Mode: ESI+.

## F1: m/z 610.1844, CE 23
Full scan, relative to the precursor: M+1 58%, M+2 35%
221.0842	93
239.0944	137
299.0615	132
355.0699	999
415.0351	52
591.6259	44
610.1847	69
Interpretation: Reads as siloxane background ion. (p = 0.95). It comes off at 572 s.

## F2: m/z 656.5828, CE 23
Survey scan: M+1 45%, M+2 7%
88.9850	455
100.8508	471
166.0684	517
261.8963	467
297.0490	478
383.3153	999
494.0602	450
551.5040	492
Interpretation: Ion formula probably C39H78NO6+. It comes off at 573 s.

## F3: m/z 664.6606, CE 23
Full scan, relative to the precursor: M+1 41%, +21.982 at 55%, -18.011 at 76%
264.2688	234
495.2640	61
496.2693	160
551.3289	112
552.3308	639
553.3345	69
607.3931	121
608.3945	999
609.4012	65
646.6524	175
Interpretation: Composition C43H86NO3+; not identified further. Much of the strong signal is not assigned to this ion. It comes off at 574 s.

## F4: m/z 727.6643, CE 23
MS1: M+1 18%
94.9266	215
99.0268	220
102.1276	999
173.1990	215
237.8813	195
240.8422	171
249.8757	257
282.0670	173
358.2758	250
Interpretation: Ion formula probably C44H88NO6+. The selected precursor is its M+1 isotope peak. It comes off at 576 s.

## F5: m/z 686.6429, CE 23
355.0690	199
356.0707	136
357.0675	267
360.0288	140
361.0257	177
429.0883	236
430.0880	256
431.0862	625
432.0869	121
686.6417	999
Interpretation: Ion formula probably C43H85NNaO3+. This ion alone may not settle the call. The spectrum may be mixed. It comes off at 576 s.

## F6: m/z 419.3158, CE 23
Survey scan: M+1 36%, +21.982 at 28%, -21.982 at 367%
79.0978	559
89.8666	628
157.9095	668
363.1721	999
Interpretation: Ion formula probably C26H43O4+. A better scan would help confirm this. Much of the strong signal is not assigned to this ion. It comes off at 577 s.

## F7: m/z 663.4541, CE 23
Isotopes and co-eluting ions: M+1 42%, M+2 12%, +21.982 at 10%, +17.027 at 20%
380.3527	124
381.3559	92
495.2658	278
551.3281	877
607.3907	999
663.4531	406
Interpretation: Likely Tris(2,4-di-tert-butylphenyl)phosphate, CC(C)(C)c1ccc(OP(=O)(Oc2ccc(C(C)(C)C)cc2C(C)(C)C)Oc2ccc(C(C)(C)C)cc2C(C)(C)C)c(C(C)(C)C)c1 (C42H63O4P, [M+H]+). (p = 0.78). It comes off at 579 s.
Chance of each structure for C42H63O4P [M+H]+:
  Tris(2,4-di-tert-butylphenyl)phosphate, CC(C)(C)c1ccc(OP(=O)(Oc2ccc(C(C)(C)C)cc2C(C)(C)C)Oc2ccc(C(C)(C)C)cc2C(C)(C)C)c(C(C)(C)C)c1 (0.78)
  none of these (0.22)
Fragment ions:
  495.2658 = C30H40O4P+
  551.3281 = C34H48O4P+
  607.3907 = C38H56O4P+ (C4H8 lost)
  663.4531 = C42H64O4P+ (precursor)

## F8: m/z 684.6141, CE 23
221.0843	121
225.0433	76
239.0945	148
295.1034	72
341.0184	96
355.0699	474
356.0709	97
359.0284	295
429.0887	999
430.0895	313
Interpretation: Reads as siloxane background ion. (p = 0.95) The spectrum may be mixed. It comes off at 579 s.

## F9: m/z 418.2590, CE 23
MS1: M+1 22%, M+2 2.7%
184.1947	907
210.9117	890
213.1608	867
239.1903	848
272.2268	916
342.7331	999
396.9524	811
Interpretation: Ion formula probably C24H36NO5+. A better scan would help confirm this. Much of the strong signal is not assigned to this ion. It comes off at 581 s.

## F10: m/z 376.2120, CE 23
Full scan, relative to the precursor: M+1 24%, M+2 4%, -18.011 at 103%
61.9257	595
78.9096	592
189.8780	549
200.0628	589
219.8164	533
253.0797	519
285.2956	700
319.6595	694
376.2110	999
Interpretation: Ion formula probably C21H30NO5+. A better scan would help confirm this. Much of the strong signal is not assigned to this ion. It comes off at 581 s.

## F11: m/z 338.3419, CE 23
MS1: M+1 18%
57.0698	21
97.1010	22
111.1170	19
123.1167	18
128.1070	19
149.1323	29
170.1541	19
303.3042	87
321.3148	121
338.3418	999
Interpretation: A weak lead: FA 22:1 amide, C22H43NO, [M+H]+. (p = 0.60). It comes off at 582 s.
Fragment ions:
  57.0698 = C4H9+
  97.1010 = C7H13+
  111.1170 = C8H15+
  123.1167 = C9H15+
  128.1070 = C7H14NO+
  149.1323 = C11H17+
  170.1541 = C10H20NO+
  303.3042 = C22H39+ (H2O + NH3 lost)
  321.3148 = C22H41O+ (NH3 lost)
  338.3418 = C22H44NO+ (precursor)

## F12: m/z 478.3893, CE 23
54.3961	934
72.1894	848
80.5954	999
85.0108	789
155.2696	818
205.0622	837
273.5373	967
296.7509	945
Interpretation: Ion formula probably C29H52NO4+. A better scan would help confirm this. Much of the strong signal is not assigned to this ion. The spectrum may be mixed. It comes off at 582 s.

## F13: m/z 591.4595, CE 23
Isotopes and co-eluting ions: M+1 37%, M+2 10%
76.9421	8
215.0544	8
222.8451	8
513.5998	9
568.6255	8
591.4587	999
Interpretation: Ion formula probably C34H64NaO6+. A better scan would help confirm this. It comes off at 582 s.

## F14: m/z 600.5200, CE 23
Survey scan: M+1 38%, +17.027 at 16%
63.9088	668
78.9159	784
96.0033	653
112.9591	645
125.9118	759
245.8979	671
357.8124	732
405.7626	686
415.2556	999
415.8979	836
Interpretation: Reads as inorganic or metal-containing ion. (p = 0.65). It comes off at 583 s.

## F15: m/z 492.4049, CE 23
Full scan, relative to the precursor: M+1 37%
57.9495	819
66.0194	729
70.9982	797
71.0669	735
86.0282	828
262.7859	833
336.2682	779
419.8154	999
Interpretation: Ion formula probably C30H54NO4+. A better scan would help confirm this. Much of the strong signal is not assigned to this ion. It comes off at 584 s.

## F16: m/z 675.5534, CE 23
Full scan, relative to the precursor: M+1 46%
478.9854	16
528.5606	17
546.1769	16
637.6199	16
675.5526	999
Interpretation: Composition C40H76NaO6+; not identified further. This ion alone may not settle the call. It comes off at 585 s.

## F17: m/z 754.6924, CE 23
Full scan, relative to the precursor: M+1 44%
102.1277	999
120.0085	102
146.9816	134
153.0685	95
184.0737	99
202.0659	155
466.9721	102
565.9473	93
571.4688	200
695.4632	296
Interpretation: Ion formula probably C46H92NO6+. A better scan would help confirm this. (p = 0.90). It comes off at 585 s.

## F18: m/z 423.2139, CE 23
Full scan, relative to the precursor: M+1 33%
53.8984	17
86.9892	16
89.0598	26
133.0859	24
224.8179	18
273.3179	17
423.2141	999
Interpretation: Ion formula probably C24H32NaO5+. This ion alone may not settle the call. It comes off at 585 s.

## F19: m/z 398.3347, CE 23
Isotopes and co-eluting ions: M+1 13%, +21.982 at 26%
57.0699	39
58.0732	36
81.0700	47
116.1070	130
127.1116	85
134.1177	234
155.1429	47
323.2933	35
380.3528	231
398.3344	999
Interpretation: Composition C24H45O4+; not identified further. The selected precursor is its M+1 isotope peak. It comes off at 586 s.

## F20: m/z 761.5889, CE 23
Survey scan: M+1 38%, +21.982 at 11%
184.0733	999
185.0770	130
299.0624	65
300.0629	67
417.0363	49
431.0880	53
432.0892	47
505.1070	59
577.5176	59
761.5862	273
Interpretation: [M+H]+ of PC 34:1, C42H82NO8P. The selected precursor is its M+1 isotope peak. (p = 0.90). It comes off at 587 s.

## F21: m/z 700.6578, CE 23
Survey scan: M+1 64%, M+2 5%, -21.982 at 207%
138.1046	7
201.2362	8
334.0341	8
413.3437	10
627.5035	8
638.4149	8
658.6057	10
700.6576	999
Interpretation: Composition C44H87NNaO3+; not identified further. This ion alone may not settle the call. It comes off at 587 s.

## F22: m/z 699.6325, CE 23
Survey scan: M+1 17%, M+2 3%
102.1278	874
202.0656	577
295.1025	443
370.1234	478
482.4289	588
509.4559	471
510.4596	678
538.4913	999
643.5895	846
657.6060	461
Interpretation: Composition C42H84NO6+; not identified further. The selected precursor is its M+1 isotope peak. It comes off at 588 s.

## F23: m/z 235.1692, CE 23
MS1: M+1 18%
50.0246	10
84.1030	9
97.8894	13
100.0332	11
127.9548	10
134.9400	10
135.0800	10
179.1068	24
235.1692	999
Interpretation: Ion formula probably C15H23O2+. It comes off at 588 s.

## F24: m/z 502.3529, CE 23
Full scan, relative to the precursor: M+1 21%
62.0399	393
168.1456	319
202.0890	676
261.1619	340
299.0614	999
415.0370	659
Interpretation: Reads as siloxane background ion. A better scan would help confirm this. (p = 0.93). It comes off at 588 s.

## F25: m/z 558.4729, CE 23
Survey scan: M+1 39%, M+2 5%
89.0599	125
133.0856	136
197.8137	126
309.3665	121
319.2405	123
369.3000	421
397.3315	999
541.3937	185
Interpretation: Ion formula probably C32H64NO6+. It comes off at 591 s.
Fragment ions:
  369.3000 = C22H41O4+
  397.3315 = C24H45O4+

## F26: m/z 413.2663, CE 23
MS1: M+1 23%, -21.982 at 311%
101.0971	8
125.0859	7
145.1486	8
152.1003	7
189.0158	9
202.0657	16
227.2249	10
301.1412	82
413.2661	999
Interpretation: Tentatively Dioctyl Phthalate, CCCCCCCCOC(=O)c1ccccc1C(=O)OCCCCCCCC or a related isomer (C24H38O4, [M+Na]+). (p = 0.61). It comes off at 592 s.
Chance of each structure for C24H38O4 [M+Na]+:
  Dioctyl Phthalate, CCCCCCCCOC(=O)c1ccccc1C(=O)OCCCCCCCC (0.61)
  Diisooctyl phthalate, CC(C)CCCCCOC(=O)c1ccccc1C(=O)OCCCCCC(C)C (0.07)
  none of these (0.32)
Fragment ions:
  189.0158 = C8H6NaO4+
  301.1412 = C16H22NaO4+
  413.2661 = C24H38NaO4+ (precursor)

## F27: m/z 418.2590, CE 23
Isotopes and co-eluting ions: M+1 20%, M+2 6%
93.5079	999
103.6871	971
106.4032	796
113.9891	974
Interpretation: Ion formula probably C24H36NO5+. A better scan would help confirm this. Much of the strong signal is not assigned to this ion. It comes off at 592 s.

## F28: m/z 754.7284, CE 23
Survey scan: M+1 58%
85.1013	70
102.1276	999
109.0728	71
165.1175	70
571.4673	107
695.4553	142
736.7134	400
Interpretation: Likely the lipid Cer 47:0;O4 (C47H95NO5, [M+H]+). A better scan would help confirm this. (p = 0.71). It comes off at 593 s.
Fragment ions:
  85.1013 = C6H13+
  102.1276 = C6H16N+

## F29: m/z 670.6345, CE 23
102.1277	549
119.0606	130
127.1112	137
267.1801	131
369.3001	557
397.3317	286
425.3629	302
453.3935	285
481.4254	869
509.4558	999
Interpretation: No formula scored well. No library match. The spectrum may be mixed. It comes off at 593 s.

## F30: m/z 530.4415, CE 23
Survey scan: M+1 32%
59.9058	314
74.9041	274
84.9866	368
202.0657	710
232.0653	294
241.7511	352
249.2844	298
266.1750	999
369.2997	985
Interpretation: Ion formula probably C30H60NO6+. It comes off at 593 s.

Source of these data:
Organism: Homo sapiens
MS platform: Thermo Orbitrap Exploris 240
Treatment: mock infection
Strain: HFF-hTERT fibroblasts
Time: 72 hours post infection
Material: cultured fibroblast cells
Sample metadata: infection status: Uninfected; chromatography: Reversed phase; Phenomenex Kinetex C18 (100 x 2.1mm,2.6um)
Title: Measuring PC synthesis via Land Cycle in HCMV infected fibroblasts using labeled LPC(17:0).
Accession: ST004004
